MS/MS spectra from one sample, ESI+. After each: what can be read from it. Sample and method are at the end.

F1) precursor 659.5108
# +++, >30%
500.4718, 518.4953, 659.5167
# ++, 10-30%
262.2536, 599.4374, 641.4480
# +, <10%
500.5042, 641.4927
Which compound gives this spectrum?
Probably PE-Cer 34:2;O2, C36H71N2O6P, as [M+H]+. This scan alone may not settle the call. tR 5.4 min.
Peak assignments: m/z 262.2536 C18H32N+; m/z 500.5042 C31H66NO3+; m/z 518.4953 C34H64NO2+; m/z 659.5167 C36H72N2O6P+ precursor

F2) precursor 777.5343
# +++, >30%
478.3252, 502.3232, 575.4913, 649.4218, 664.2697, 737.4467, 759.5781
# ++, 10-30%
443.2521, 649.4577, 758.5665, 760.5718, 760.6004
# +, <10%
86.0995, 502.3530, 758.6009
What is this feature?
Tentative composition C40H78N2O10P+. This scan alone may not settle the call. tR 6.3 min.

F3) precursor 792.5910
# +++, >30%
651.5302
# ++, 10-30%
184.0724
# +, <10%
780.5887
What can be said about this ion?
Tentative composition C46H83NO7P+. tR 6.8 min.
Peak assignments: m/z 184.0724 C9H12O4+•

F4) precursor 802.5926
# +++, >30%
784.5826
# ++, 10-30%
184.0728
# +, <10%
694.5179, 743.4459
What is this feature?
Probably PC 36:2;O, C44H84NO9P, as [M+H]+. This scan alone may not settle the call. tR 5.2 min.
Peak assignments: m/z 184.0728 C5H15NO4P+; m/z 784.5826 C44H83NO8P+ (H2O lost)

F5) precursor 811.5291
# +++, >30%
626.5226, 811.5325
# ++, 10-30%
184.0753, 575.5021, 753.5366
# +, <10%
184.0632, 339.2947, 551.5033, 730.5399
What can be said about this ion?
Probably PS 38:5, C44H76NO10P, as [M+H]+. The selected precursor is its M+1 isotope peak. tR 5.6 min.

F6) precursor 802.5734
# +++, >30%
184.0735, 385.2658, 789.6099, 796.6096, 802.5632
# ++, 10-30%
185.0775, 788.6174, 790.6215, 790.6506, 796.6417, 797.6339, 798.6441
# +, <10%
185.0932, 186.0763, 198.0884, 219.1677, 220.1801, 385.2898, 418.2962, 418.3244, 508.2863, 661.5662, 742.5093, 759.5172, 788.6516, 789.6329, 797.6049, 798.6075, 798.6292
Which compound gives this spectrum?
Tentative composition C47H81NO7P+. tR 7.3 min.

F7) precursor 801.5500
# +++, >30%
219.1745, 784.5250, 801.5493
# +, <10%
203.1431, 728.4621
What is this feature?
Tentatively Irganox 3114, CC(C)(C)c1cc(Cn2c(=O)n(Cc3cc(C(C)(C)C)c(O)c(C(C)(C)C)c3)c(=O)n(Cc3cc(C(C)(C)C)c(O)c(C(C)(C)C)c3)c2=O)cc(C(C)(C)C)c1O (C48H69N3O6, [M+NH4]+). Likely class: Benzene and substituted derivatives. tR 5.7 min.
Structure candidates for C48H69N3O6 [M+NH4]+, most likely first: 66% Irganox 3114, CC(C)(C)c1cc(Cn2c(=O)n(Cc3cc(C(C)(C)C)c(O)c(C(C)(C)C)c3)c(=O)n(Cc3cc(C(C)(C)C)c(O)c(C(C)(C)C)c3)c2=O)cc(C(C)(C)C)c1O; 34% other
Peak assignments: m/z 203.1431 C14H19O+; m/z 219.1745 C15H23O+; m/z 728.4621 C44H62N3O6+ (C4H11N lost); m/z 784.5250 C48H70N3O6+ (NH3 lost); m/z 801.5493 C48H73N4O6+ precursor

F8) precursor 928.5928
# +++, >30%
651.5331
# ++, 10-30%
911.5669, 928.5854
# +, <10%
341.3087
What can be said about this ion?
A weak lead: PI 40:6, C49H83O13P, [M+NH4]+. tR 5.8 min.
Peak assignments: m/z 911.5669 C49H84O13P+ (NH3 lost); m/z 928.5854 C49H87NO13P+ precursor

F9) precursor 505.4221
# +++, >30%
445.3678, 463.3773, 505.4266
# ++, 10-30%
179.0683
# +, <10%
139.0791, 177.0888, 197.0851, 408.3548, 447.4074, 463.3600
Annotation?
Mass differences fit C3H6 to 463.3773. Formula candidates: C30H58NaO4+ (62% of fragment height). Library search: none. tR 5.1 min.

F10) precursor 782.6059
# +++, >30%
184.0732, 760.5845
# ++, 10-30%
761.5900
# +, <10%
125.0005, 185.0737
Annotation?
Tentative composition C45H85NO7P+. tR 6.8 min.
Peak assignments: m/z 184.0732 C5H15NO4P+

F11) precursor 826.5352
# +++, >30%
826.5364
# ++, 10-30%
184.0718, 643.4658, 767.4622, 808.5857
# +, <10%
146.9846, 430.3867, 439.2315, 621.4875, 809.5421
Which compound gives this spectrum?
The ion is C46H78NNaO8P+. Likely class: Glycerophospholipids. tR 5.5 min.
Peak assignments: m/z 146.9846 C4H4O4P+; m/z 767.4622 C43H69NaO8P+ (C3H9N lost); m/z 826.5364 C46H78NNaO8P+ precursor

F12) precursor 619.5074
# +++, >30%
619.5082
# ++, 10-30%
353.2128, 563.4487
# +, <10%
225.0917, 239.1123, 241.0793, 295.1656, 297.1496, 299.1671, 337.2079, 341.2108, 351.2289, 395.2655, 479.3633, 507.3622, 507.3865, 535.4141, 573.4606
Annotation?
Tentative composition C42H67O3+. tR 6.8 min.
Peak assignments: m/z 225.0917 C15H13O2+; m/z 297.1496 C19H21O3+; m/z 341.2108 C22H29O3+; m/z 353.2128 C23H29O3+; m/z 507.3865 C34H51O3+; m/z 535.4141 C36H55O3+ (C6H12 lost); m/z 563.4487 C38H59O3+ (C4H8 lost); m/z 619.5082 C42H67O3+ precursor

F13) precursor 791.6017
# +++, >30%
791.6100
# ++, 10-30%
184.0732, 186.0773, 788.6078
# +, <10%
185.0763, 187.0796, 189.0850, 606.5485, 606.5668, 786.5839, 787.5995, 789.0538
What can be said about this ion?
A weak lead: SM 41:6;O2, C46H83N2O6P, [M+H]+. tR 6.9 min.

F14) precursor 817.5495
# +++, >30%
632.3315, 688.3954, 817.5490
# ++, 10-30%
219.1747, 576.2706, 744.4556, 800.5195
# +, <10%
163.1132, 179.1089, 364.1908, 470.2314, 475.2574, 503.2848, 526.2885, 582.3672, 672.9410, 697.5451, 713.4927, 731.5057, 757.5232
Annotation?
Tentative composition C48H73N4O7+. This scan alone may not settle the call. tR 5.2 min.
Peak assignments: m/z 219.1747 C15H23O+; m/z 576.2706 C32H38N3O7+; m/z 632.3315 C36H46N3O7+; m/z 688.3954 C40H54N3O7+; m/z 713.4927 C45H65N2O5+; m/z 800.5195 C48H70N3O7+ (NH3 lost); m/z 817.5490 C48H73N4O7+ precursor

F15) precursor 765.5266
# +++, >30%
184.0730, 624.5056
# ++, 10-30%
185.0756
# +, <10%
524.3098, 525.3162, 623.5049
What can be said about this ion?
Tentative composition C43H75NO8P+. The selected precursor is its M+1 isotope peak. tR 6.1 min.

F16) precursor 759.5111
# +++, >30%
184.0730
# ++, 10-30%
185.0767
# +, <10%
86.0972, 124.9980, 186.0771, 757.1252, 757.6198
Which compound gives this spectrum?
Formula candidates: C41H72N2NaO9+ (86% of fragment height). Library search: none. tR 6.7 min.

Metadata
Sample origin: Homo sapiens
Study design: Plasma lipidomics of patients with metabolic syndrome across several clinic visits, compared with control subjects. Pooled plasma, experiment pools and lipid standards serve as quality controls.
Sample: material: plasma; clinical group: control
Title: Metabolomics Workbench ST000663 - GNPS - Metabolic Syndrome Plasma Lipidomics
Accession: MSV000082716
